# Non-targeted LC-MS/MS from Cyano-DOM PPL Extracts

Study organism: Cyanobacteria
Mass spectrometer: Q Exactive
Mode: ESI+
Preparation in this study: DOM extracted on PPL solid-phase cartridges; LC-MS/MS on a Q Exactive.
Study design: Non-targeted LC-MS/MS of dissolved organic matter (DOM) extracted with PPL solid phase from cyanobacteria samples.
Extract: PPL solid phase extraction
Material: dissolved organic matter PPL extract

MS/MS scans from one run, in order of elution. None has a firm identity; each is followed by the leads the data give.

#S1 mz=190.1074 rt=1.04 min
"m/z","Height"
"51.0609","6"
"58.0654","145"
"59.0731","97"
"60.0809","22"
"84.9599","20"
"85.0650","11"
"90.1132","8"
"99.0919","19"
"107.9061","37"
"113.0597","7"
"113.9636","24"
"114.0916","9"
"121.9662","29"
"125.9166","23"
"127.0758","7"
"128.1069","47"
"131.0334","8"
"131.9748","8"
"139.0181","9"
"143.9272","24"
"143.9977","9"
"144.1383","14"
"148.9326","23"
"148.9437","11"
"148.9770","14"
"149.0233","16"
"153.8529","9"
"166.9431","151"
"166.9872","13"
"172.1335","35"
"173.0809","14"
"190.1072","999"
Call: The ion is C8H16NO4+. A better scan would help confirm this.

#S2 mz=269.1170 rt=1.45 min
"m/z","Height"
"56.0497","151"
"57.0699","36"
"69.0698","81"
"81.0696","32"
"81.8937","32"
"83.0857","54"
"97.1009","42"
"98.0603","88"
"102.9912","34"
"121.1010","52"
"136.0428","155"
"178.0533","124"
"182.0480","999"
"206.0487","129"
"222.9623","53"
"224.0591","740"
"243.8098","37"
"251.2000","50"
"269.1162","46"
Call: Ion C9H21N2O5S+, likely [M+NH4]+ of C9H17NO5S; structure open.
Ranked candidates for C9H17NO5S [M+NH4]+: 2-(butanoylamino)-4-methylsulfonylbutanoic acid, CCCC(=O)NC(CCS(C)(=O)=O)C(=O)O, p=38% | ethyl 2-acetamido-4-methylsulfonylbutanoate, CCOC(=O)C(CCS(C)(=O)=O)NC(C)=O, p=8% | something else, p=54%
Peaks: 56.0497 = C3H6N+ | 69.0698 = C5H9+ | 83.0857 = C6H11+ | 97.1009 = C7H13+ | 98.0603 = C5H8NO+ | 121.1010 = C9H13+ | 136.0428 = C4H10NO2S+ | 178.0533 = C6H12NO3S+ loss of C3H9NO2 | 182.0480 = C5H12NO4S+ loss of C4H9NO | 206.0487 = C7H12NO4S+ loss of C2H9NO | 224.0591 = C7H14NO5S+ loss of C2H7N | 269.1162 = C9H21N2O5S+ (precursor)

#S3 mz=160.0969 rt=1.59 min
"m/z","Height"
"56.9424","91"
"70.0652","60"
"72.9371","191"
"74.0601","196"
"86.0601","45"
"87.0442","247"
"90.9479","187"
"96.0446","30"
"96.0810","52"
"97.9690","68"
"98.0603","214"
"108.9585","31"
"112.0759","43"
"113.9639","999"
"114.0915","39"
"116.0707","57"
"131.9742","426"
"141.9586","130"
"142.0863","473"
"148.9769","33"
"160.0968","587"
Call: The ion is C7H14NO3+. A better scan would help confirm this. Much of the strong signal is not assigned to this ion.

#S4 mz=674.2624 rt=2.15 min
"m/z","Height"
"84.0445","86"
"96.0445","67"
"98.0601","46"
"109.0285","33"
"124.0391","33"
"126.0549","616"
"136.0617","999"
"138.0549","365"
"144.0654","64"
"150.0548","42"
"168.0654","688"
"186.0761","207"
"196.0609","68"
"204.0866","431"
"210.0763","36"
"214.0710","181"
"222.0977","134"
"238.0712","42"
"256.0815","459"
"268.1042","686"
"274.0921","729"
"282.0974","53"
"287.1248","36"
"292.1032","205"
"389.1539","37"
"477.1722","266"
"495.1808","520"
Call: The ion is C25H44N3O18+. A better scan would help confirm this.
Peaks: 84.0445 = C4H6NO+ | 96.0445 = C5H6NO+ | 98.0601 = C5H8NO+ | 126.0549 = C6H8NO2+ | 138.0549 = C7H8NO2+ | 144.0654 = C6H10NO3+ | 150.0548 = C8H8NO2+ | 168.0654 = C8H10NO3+ | 186.0761 = C8H12NO4+ | 196.0609 = C9H10NO4+ | 204.0866 = C8H14NO5+ | 214.0710 = C9H12NO5+ | 222.0977 = C8H16NO6+ | 238.0712 = C11H12NO5+ | 256.0815 = C11H14NO6+ | 274.0921 = C11H16NO7+ | 282.0974 = C13H16NO6+ | 292.1032 = C11H18NO8+ | 477.1722 = C19H29N2O12+ | 495.1808 = C19H31N2O13+

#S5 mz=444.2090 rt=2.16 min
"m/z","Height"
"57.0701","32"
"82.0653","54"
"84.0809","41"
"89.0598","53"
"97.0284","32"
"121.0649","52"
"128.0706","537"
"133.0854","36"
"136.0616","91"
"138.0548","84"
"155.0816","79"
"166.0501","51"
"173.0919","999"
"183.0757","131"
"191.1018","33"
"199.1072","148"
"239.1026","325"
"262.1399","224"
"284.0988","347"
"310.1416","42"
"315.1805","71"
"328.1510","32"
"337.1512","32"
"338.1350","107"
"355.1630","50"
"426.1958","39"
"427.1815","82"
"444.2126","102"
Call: Candidate ion formulas, none certain: C18H30N5O8+ 0.61. Top candidate: [M+H]+ of C18H29N5O8. Assuming C18H30N5O8+: fragment formulas: 427.1815 C18H27N4O8+, 338.1350 C15H20N3O6+, 284.0988 C10H14N5O5+, 262.1399 C10H20N3O5+, 239.1026 C11H15N2O4+, 199.1072 C9H15N2O3+, 183.0757 C8H11N2O3+, 173.0919 C7H13N2O3+, 166.0501 C8H8NO3+, 155.0816 C7H11N2O2+, 138.0548 C7H8NO2+, 136.0616 C5H6N5+, 128.0706 C6H10NO2+, 121.0649 C8H9O+, 89.0598 C4H9O2+, 84.0809 C5H10N+, 82.0653 C5H8N+. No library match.

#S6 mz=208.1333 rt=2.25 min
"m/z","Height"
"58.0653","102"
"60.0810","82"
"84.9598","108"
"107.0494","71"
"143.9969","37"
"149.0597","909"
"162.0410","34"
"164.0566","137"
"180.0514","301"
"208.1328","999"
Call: Ion formula probably C12H18NO2+.
Peaks: 58.0653 = C3H8N+ | 60.0810 = C3H10N+ | 107.0494 = C7H7O+ | 149.0597 = C9H9O2+ loss of C3H9N | 208.1328 = C12H18NO2+ (precursor)

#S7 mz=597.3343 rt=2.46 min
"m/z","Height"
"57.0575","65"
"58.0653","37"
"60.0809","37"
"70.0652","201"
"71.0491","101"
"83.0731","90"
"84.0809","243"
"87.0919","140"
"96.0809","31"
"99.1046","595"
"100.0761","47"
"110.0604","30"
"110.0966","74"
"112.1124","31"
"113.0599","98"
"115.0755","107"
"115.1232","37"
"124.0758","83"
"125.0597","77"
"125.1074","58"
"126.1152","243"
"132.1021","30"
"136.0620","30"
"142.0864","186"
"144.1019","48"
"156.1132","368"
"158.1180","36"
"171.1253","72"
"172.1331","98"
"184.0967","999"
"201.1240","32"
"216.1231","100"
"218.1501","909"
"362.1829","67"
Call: Small ions: 156.1132 C7H14N3O+, 142.0864 C7H12NO2+, 125.1074 C7H13N2+, 125.0597 C7H9O2+, 124.0758 C7H10NO+, 115.0755 C6H11O2+, 113.0599 C6H9O2+, 110.0966 C7H12N+, 87.0919 C4H11N2+, 84.0809 C5H10N+, 71.0491 C4H7O+, 70.0652 C4H8N+. Commonly read as 84.0809 (lysine or pipecolate immonium), 70.0652 (proline immonium), though other structures fit. No confident formula. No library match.

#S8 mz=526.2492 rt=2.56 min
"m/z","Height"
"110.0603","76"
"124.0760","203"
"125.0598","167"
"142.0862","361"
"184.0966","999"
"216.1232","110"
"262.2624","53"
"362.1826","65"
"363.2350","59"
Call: Small ions: 125.0598 C7H9O2+, 124.0760 C7H10NO+, 110.0603 C6H8NO+. Candidate ion formulas, none certain: C26H40NO8S+ 0.10. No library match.

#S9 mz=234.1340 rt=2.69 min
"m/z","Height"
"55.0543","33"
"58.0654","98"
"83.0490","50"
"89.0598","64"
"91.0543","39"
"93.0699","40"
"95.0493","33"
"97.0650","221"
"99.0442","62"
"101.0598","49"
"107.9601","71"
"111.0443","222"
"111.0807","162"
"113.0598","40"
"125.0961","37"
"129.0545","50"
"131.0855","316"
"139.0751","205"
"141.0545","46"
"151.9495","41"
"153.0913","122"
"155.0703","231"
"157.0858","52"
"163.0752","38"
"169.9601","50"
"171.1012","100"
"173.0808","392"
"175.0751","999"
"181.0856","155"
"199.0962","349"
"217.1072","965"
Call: Ion C10H20NO5+, likely [M+NH4]+ of C10H16O5; structure open.
Peaks: 83.0490 = C5H7O+ | 89.0598 = C4H9O2+ | 93.0699 = C7H9+ | 97.0650 = C6H9O+ | 99.0442 = C5H7O2+ | 101.0598 = C5H9O2+ | 111.0443 = C6H7O2+ | 111.0807 = C7H11O+ | 113.0598 = C6H9O2+ | 129.0545 = C6H9O3+ | 139.0751 = C8H11O2+ loss of C2H9NO3 | 141.0545 = C7H9O3+ loss of C3H11NO2 | 153.0913 = C9H13O2+ loss of CH7NO3 | 155.0703 = C8H11O3+ loss of C2H9NO2 | 157.0858 = C8H13O3+ loss of C2H7NO2 | 171.1012 = C9H15O3+ loss of CH5NO2 | 173.0808 = C8H13O4+ loss of C2H7NO | 181.0856 = C10H13O3+ loss of 2 H2O + NH3 | 199.0962 = C10H15O4+ loss of H2O + NH3 | 217.1072 = C10H17O5+ loss of NH3

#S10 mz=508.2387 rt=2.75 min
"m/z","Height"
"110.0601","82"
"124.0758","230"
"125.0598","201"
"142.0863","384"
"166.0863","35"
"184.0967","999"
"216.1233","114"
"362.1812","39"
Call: Candidate ion formulas, none certain: C22H38NO12+ 0.88. Assuming C22H38NO12+: peaks explained: 216.1233 C10H18NO4+, 184.0967 C9H14NO3+, 125.0598 C7H9O2+. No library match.

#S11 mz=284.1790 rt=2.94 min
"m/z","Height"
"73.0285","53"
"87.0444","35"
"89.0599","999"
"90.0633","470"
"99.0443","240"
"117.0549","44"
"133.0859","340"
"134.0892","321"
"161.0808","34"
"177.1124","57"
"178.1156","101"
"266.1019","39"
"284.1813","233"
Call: [M+H]+ of C12H26O7, probably Hexaethylene glycol, OCCOCCOCCOCCOCCOCCO. What was isolated is the M+1 isotope of that ion.

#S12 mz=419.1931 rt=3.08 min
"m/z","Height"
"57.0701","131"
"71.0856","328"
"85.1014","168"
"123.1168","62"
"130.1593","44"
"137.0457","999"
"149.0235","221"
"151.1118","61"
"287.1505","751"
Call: Ion C20H27N4O6+, likely [M+H]+ of C20H26N4O6; structure open.
Peaks: 57.0701 = C4H9+ | 71.0856 = C5H11+ | 85.1014 = C6H13+ | 123.1168 = C9H15+ | 130.1593 = C8H20N+ | 137.0457 = C5H5N4O+ | 149.0235 = C8H5O3+ | 151.1118 = C10H15O+ | 287.1505 = C15H19N4O2+

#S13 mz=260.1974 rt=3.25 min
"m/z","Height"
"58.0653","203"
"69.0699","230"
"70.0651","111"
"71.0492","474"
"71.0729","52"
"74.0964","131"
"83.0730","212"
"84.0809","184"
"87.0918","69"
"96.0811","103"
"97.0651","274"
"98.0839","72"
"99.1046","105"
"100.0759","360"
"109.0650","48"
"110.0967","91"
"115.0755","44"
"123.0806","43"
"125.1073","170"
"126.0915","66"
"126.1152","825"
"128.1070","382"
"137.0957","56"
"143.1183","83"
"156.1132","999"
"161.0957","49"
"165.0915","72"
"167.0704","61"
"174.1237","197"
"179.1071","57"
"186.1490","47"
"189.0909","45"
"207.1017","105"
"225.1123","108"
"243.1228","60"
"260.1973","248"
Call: Small ions: 174.1237 C7H16N3O2+, 156.1132 C7H14N3O+, 143.1183 C7H15N2O+, 128.1070 C7H14NO+, 126.0915 C7H12NO+, 125.1073 C7H13N2+, 110.0967 C7H12N+, 100.0759 C5H10NO+, 97.0651 C6H9O+, 96.0811 C6H10N+, 87.0918 C4H11N2+, 84.0809 C5H10N+, 74.0964 C4H12N+, 71.0492 C4H7O+, 70.0651 C4H8N+, 69.0699 C5H9+, 58.0653 C3H8N+. Commonly read as 84.0809 (lysine or pipecolate immonium), though other structures fit. Candidate ion formulas, none certain: C12H26N3O3+ 0.41. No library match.

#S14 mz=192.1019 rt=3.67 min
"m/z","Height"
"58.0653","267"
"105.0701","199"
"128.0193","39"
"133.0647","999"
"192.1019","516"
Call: Ion formula probably C11H14NO2+.
Peaks: 58.0653 = C3H8N+ | 105.0701 = C8H9+ loss of C3H5NO2 | 133.0647 = C9H9O+ loss of C2H5NO | 192.1019 = C11H14NO2+ (precursor)

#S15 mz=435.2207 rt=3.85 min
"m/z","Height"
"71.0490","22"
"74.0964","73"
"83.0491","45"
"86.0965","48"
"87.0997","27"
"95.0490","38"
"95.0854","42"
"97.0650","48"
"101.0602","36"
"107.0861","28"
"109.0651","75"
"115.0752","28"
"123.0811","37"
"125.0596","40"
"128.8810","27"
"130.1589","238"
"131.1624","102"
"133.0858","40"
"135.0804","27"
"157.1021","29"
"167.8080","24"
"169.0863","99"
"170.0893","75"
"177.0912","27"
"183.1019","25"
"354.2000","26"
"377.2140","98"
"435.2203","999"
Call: Small ions: 135.0804 C9H11O+, 130.1589 C8H20N+, 123.0811 C8H11O+, 109.0651 C7H9O+, 107.0861 C8H11+, 101.0602 C5H9O2+, 97.0650 C6H9O+, 95.0854 C7H11+, 86.0965 C5H12N+, 83.0491 C5H7O+, 74.0964 C4H12N+. Commonly read as 86.0965 (leucine or isoleucine immonium), though other structures fit. No confident formula. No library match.

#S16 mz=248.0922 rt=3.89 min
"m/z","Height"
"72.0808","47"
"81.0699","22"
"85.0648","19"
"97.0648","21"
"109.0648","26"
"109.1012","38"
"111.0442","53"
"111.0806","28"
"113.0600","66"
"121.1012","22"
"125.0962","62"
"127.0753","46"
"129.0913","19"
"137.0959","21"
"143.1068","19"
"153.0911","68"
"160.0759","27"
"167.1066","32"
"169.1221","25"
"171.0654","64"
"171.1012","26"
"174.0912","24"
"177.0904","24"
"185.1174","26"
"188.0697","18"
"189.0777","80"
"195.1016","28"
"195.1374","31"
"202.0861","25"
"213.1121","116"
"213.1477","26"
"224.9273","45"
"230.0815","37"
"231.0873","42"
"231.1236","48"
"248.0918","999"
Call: Losses from the precursor: H2O to 230.0815, CH2O2 to 202.0861, C2H4O2 to 188.0697, C2H2O3 to 174.0912. Small ions: 127.0753 C7H11O2+, 121.1012 C9H13+, 113.0600 C6H9O2+, 111.0806 C7H11O+, 111.0442 C6H7O2+, 109.0648 C7H9O+, 97.0648 C6H9O+, 85.0648 C5H9O+, 81.0699 C6H9+. No confident formula. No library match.
